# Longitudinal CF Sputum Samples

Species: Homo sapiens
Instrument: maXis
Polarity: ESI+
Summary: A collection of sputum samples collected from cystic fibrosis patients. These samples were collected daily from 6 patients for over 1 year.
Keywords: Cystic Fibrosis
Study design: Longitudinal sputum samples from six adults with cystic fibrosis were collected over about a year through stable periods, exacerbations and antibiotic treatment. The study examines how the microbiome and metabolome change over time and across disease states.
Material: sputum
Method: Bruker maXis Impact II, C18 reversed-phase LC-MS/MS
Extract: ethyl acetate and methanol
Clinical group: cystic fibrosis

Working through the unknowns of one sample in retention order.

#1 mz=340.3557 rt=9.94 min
strong (>30%): 284.2956 [C18H38NO+ (loss of C4H8)] 340.3584 [precursor]
medium (5-30%): 100.1176 102.0944 104.1006 116.1085 285.2950 325.3287
weak (<5%): 93.0724 135.1159 [C10H15+] 147.1182 172.1640 200.2021
Best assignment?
Tentatively N-butyloctadecanamide, CCCCCCCCCCCCCCCCCC(=O)NCCCC or a related isomer (C22H45NO, [M+H]+). A better scan would help confirm this.
Ranked candidates for C22H45NO [M+H]+: N-butyloctadecanamide, CCCCCCCCCCCCCCCCCC(=O)NCCCC (59%); none of these (41%)

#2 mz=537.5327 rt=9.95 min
strong (>30%): 282.2777 [C18H36NO+]
medium (5-30%): 281.2956 [C18H37N2+] 283.2808 299.3120
Identity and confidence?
Tentatively N-[2-(hexadecanoylamino)ethyl]hexadecanamide, CCCCCCCCCCCCCCCC(=O)NCCNC(=O)CCCCCCCCCCCCCCC or a related isomer (C34H68N2O2, [M+H]+). Likely class: Fatty Acyls.
Ranked candidates for C34H68N2O2 [M+H]+: N-[2-(hexadecanoylamino)ethyl]hexadecanamide, CCCCCCCCCCCCCCCC(=O)NCCNC(=O)CCCCCCCCCCCCCCC (69%); none of these (31%)

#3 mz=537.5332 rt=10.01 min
strong (>30%): 282.2788 [C18H36NO+]
medium (5-30%): 281.2958 [C18H37N2+] 283.2803 299.3036 [C18H39N2O+]
Annotation?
Tentatively N-[2-(hexadecanoylamino)ethyl]hexadecanamide, CCCCCCCCCCCCCCCC(=O)NCCNC(=O)CCCCCCCCCCCCCCC or a related isomer (C34H68N2O2, [M+H]+).
Ranked candidates for C34H68N2O2 [M+H]+: N-[2-(hexadecanoylamino)ethyl]hexadecanamide, CCCCCCCCCCCCCCCC(=O)NCCNC(=O)CCCCCCCCCCCCCCC (68%); none of these (32%)
